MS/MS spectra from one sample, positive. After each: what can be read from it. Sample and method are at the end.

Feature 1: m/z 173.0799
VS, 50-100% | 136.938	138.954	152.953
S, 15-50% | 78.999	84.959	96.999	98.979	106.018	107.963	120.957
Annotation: No formula scored well. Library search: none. Eluted at 112 s.

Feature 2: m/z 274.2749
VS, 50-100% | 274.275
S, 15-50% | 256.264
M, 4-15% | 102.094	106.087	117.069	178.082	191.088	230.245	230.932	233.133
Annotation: Best ion formula, uncertain: C16H36NO2+. Eluted at 315 s.

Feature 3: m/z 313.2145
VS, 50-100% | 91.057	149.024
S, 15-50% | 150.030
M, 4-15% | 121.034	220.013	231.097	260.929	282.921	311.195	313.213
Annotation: No formula scored well. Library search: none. Eluted at 416 s.

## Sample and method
Mass spectrometer: maXis
Study design: Fecal metabolomics of young male mice given human milk oligosaccharides or related oligosaccharides (2FL, 3SL, 6SL, GOS, pooled HMO) in drinking water. Feces were sampled before, during and after treatment to follow the metabolic effect over time.
Run type: blank
Method: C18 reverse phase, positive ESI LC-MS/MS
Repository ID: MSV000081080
